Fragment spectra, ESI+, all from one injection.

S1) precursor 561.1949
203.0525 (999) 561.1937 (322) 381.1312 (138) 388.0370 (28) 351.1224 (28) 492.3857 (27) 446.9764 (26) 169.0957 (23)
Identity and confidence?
Tentatively Tanegoside (Not validated), COc1cc(C2OCC(C(OC3OC(CO)C(O)C(O)C3O)c3ccc(O)c(OC)c3)C2CO)ccc1O or a related isomer (C26H34O12, [M+Na]+). (p = 0.54). RT 1.9 min.
Peak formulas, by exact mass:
203.0525: C6H12NaO6+
381.1312: C20H22NaO6+
561.1937: C26H34NaO12+ (precursor)
Structure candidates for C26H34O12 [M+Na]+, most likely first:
Tanegoside (Not validated), COc1cc(C2OCC(C(OC3OC(CO)C(O)C(O)C3O)c3ccc(O)c(OC)c3)C2CO)ccc1O (0.16)
none of these (0.84)

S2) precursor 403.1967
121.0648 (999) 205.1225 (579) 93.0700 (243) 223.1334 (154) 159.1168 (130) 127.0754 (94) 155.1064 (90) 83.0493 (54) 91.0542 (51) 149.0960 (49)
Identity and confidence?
Likely formula C19H30O9 ([M+H]+, ion C19H31O9+). (p = 0.84). RT 1.4 min.
Peak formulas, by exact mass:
83.0493: C5H7O+
91.0542: C7H7+
93.0700: C7H9+
121.0648: C8H9O+
127.0754: C7H11O2+
149.0960: C10H13O+
155.1064: C9H15O2+
159.1168: C12H15+
205.1225: C13H17O2+
223.1334: C13H19O3+

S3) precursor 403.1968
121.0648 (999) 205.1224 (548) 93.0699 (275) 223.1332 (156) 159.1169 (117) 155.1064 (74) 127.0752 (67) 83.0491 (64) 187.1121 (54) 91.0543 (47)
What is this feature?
Likely formula C19H30O9 ([M+H]+, ion C19H31O9+). (p = 0.84). RT 1.5 min.
Peak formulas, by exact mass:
83.0491: C5H7O+
91.0543: C7H7+
93.0699: C7H9+
121.0648: C8H9O+
127.0752: C7H11O2+
155.1064: C9H15O2+
159.1169: C12H15+
187.1121: C13H15O+
205.1224: C13H17O2+
223.1332: C13H19O3+

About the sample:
Source: Cucumis melo
Acquired on: q-exactive
Study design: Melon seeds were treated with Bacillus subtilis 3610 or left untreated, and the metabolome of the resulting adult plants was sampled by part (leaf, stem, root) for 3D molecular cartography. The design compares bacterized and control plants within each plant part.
Material: leaf
Treatment: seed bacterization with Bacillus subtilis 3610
Time: 45 days plant
Project: Bacterized plants 2 - control and 3610
Tags: Bacillus, melon
